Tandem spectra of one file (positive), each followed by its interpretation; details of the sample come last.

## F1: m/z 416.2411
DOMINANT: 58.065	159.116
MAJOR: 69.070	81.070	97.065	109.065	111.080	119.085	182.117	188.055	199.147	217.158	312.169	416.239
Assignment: C24H34NO5+; most likely C24H33NO5 as [M+H]+. No structure assigned. Confidence 0.89. Eluted at 6.5 min.
Annotated peaks: 58.065: C3H8N+; 69.070: C5H9+; 81.070: C6H9+; 97.065: C6H9O+; 109.065: C7H9O+; 111.080: C7H11O+; 119.085: C9H11+; 159.116: C12H15+; 182.117: C10H16NO2+; 188.055: C7H10NO5+; 199.147: C15H19+; 217.158: C15H21O+; 416.239: C24H34NO5+ precursor

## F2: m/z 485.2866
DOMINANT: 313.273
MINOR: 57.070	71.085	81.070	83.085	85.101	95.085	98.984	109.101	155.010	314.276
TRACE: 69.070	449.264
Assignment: Tentatively the lipid LPG 16:0 (C22H45O9P, [M+H]+). Confidence 0.68. Eluted at 6.5 min.
Annotated peaks: 57.070: C4H9+; 69.070: C5H9+; 71.085: C5H11+; 81.070: C6H9+; 83.085: C6H11+; 85.101: C6H13+; 95.085: C7H11+; 98.984: H4O4P+; 109.101: C8H13+; 155.010: C3H8O5P+; 313.273: C19H37O3+; 449.264: C22H42O7P+

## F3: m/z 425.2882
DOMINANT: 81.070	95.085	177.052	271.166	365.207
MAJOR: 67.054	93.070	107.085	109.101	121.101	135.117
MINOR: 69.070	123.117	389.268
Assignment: C24H41O6+; most likely C24H40O6 as [M+H]+. No structure assigned. Confidence 0.87. Eluted at 6.5 min.
Ranked candidates for C24H40O6 [M+H]+: AKML B, CC1CCCC=CCCCCCCCCC(O)C(O)C2OC2C(O)CC=CC(=O)O1 (0.20); something else (0.80)
Annotated peaks: 67.054: C5H7+; 69.070: C5H9+; 81.070: C6H9+; 93.070: C7H9+; 95.085: C7H11+; 107.085: C8H11+; 109.101: C8H13+; 121.101: C9H13+; 123.117: C9H15+; 135.117: C10H15+; 389.268: C24H37O4+

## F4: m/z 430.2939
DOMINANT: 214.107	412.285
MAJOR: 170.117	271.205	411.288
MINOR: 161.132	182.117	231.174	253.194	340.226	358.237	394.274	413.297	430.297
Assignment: Tentatively CCC(C)c1c(O)c(C(=O)C2C3C(C)CC(C)CC3C=CC2C2(C)OC2C)c(O)n1C (C26H39NO4, [M+H]+). Confidence 0.55. Eluted at 6.6 min.
Ranked candidates for C26H39NO4 [M+H]+: CCC(C)c1c(O)c(C(=O)C2C3C(C)CC(C)CC3C=CC2C2(C)OC2C)c(O)n1C (0.55); C=C(C(C)O)C1C=CC2CC(C)CC(C)C2C1C(O)=C1C(=O)C(C(C)CC)N(C)C1=O (0.06); CC1=CC2CC(C)CC(C)C2C(C(=O)C2=C(O)C(C(C)C)N(C)C2=O)C1C1(C)OC1C (0.05); CC(C)CC1C(=O)C(=C(O)C2C3C(C)CC(C)CC3C=CC2C2(C)OC2C)C(=O)N1C (0.03); something else (0.31)
Annotated peaks: 161.132: C12H17+; 170.117: C9H16NO2+; 182.117: C10H16NO2+; 214.107: C10H16NO4+; 231.174: C16H23O+; 253.194: C19H25+; 271.205: C19H27O+; 340.226: C22H30NO2+; 358.237: C22H32NO3+; 394.274: C26H36NO2+; 412.285: C26H38NO3+; 430.297: C26H40NO4+ precursor

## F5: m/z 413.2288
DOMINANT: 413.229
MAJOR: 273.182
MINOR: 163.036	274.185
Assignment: [M+Na]+ of C23H34O5; a weak lead is Tricycloalternarene D, CC(=O)COC(C)CCCC(C)C1=CCC2(C)OC3=C(CC12)C(=O)C(O)CC3 or something close to it. Confidence 0.51. Eluted at 6.6 min.
Ranked candidates for C23H34O5 [M+Na]+: Tricycloalternarene D, CC(=O)COC(C)CCCC(C)C1=CCC2(C)OC3=C(CC12)C(=O)C(O)CC3 (0.42); CC(=O)OCC(C)CCCC(C)C1=CCC2(C)OC3=C(CC12)C(=O)C(O)CC3 (0.10); something else (0.48)
Annotated peaks: 163.036: C7H8NaO3+; 273.182: C16H26NaO2+; 413.229: C23H34NaO5+ precursor

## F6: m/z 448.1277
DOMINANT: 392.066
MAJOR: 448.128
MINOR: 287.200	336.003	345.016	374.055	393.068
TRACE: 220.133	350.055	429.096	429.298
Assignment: Likely metal adduct ion. Confidence 0.50. Eluted at 6.6 min.

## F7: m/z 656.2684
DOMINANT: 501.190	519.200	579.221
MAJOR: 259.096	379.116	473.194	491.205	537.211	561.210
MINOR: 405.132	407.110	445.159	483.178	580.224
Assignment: [M+NH4]+ of C34H38O12; a weak lead is Cochliodone A, CC(=O)OC1(C)C(=O)C2=COC3(CCCC(C)O3)CC2=C(C2=C3CC4(CCCC(C)O4)OC=C3C(=O)C(C)(OC(C)=O)C2=O)C1=O or something close to it. Confidence 0.56. Eluted at 6.6 min.
Ranked candidates for C34H38O12 [M+NH4]+: Cochliodone A, CC(=O)OC1(C)C(=O)C2=COC3(CCCC(C)O3)CC2=C(C2=C3CC4(CCCC(C)O4)OC=C3C(=O)C(C)(OC(C)=O)C2=O)C1=O (0.43); Cochliodone H, CC(=O)OC1(C)C(=O)C2=COC(CCCC(C)O)=CC2=C(C2=C3CC4(CCCC(C)O4)OC=C3C(=O)C(C)(OC(C)=O)C2=O)C1=O (0.11); something else (0.46)
Annotated peaks: 259.096: C15H15O4+; 379.116: C22H19O6+; 405.132: C24H21O6+; 473.194: C29H29O6+; 491.205: C29H31O7+; 519.200: C30H31O8+; 537.211: C30H33O9+; 561.210: C32H33O9+; 579.221: C32H35O10+

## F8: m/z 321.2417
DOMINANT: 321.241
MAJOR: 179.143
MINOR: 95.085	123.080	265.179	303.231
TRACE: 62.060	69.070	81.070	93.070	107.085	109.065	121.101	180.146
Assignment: Tentatively the lipid FA 20:4;O (C20H32O3, [M+H]+). Confidence 0.53. Eluted at 6.6 min.
Annotated peaks: 69.070: C5H9+; 81.070: C6H9+; 93.070: C7H9+; 95.085: C7H11+; 107.085: C8H11+; 109.065: C7H9O+; 121.101: C9H13+; 123.080: C8H11O+; 179.143: C12H19O+; 265.179: C16H25O3+; 303.231: C20H31O2+; 321.241: C20H33O3+ precursor

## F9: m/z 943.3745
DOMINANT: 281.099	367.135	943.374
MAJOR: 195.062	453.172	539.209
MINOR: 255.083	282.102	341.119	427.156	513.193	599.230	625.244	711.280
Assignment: C42H64NaO22+; most likely C42H64O22 as [M+Na]+. No structure assigned. Confidence 0.75. Eluted at 6.6 min.
Ranked candidates for C42H64O22 [M+Na]+: CC(=O)OC(C)CC(=O)OC(C)CC(=O)OC(C)CC(=O)OC(C)CC(=O)OC(C)CC(=O)OC(C)CC(=O)OC(C)CC(=O)OC(C)CC(=O)OC(C)CC(=O)OC(C)CC(=O)O (in silico) (0.18); something else (0.82)
Annotated peaks: 195.062: C8H12NaO4+; 255.083: C10H16NaO6+; 281.099: C12H18NaO6+; 341.119: C14H22NaO8+; 367.135: C16H24NaO8+; 427.156: C18H28NaO10+; 453.172: C20H30NaO10+; 513.193: C22H34NaO12+; 539.209: C24H36NaO12+; 599.230: C26H40NaO14+; 625.244: C28H42NaO14+; 711.280: C32H48NaO16+; 943.374: C42H64NaO22+ precursor

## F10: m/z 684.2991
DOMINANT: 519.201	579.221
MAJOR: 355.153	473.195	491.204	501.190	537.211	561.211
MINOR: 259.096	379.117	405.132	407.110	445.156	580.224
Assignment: No confident formula. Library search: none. Eluted at 6.6 min.

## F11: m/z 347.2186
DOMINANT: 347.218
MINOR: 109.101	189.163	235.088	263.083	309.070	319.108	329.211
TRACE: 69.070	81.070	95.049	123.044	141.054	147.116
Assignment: Low-mass fragments fit 147.116 C11H15+, 141.054 C7H9O3+, 123.044 C7H7O2+, 109.101 C8H13+, 95.049 C6H7O+, 81.070 C6H9+, 69.070 C5H9+. No confident formula. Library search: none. Eluted at 6.6 min.

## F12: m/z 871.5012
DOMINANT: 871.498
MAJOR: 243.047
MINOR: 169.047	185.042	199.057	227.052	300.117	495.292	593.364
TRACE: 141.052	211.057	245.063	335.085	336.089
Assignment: Ion formula probably C43H76NaO16+. Confidence 0.67. Eluted at 6.7 min.
Ranked candidates for C43H76O16 [M+Na]+: CCC(C)CC(C)CC(C)C(OC1OC(COC(C)=O)C(O)C(O)C1O)C(C)C=C(C)C(O)C(C)C=C(C)C(O)C(C)C=C(C)C(=O)OCC(O)C(O)C(O)C(O)CO (0.11); CCC(C)CC(C)CC(C)C(OC1OC(COC(C)=O)C(O)C(O)C1O)C(C)C=C(C)C(O)C(C)C=C(C)C(O)C(C)C=C(C)C(=O)OC(C(O)CO)C(O)C(O)CO (0.07); something else (0.82)
Annotated peaks: 141.052: C5H10NaO3+; 169.047: C6H10NaO4+; 185.042: C6H10NaO5+; 199.057: C7H12NaO5+; 211.057: C8H12NaO5+; 227.052: C8H12NaO6+; 243.047: C8H12NaO7+; 245.063: C8H14NaO7+; 495.292: C25H44NaO8+; 593.364: C31H54NaO9+; 871.498: C43H76NaO16+ precursor

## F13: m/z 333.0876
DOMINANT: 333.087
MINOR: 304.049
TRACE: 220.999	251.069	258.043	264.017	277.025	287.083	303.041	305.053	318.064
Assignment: Likely metal adduct ion. Confidence 0.68. Eluted at 6.7 min.

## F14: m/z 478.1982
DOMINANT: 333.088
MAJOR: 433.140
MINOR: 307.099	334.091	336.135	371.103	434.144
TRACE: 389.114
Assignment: Neutral losses: C2H7N to 433.140. Candidate ion formulas, none certain: C24H33NO7P+ 0.47. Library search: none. Eluted at 6.7 min.

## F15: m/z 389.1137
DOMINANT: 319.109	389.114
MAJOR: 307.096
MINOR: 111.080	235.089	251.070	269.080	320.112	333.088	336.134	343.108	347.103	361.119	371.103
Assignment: C21H22ClO5+; most likely C21H21ClO5 as [M+H]+. No structure assigned. Confidence 0.86. Eluted at 6.7 min.
Annotated peaks: 111.080: C7H11O+; 235.089: C14H16ClO+; 251.070: C16H11O3+; 269.080: C16H13O4+; 307.096: C19H15O4+; 319.109: C18H20ClO3+; 333.088: C18H18ClO4+; 336.134: C21H20O4+•; 343.108: C20H20ClO3+; 347.103: C19H20ClO4+; 361.119: C20H22ClO4+; 371.103: C21H20ClO4+; 389.114: C21H22ClO5+ precursor

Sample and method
MS platform: Q Exactive
Run type: pooled QC
Method: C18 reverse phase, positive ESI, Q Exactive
Data set: Chemical and Genetic Fungal Diversity
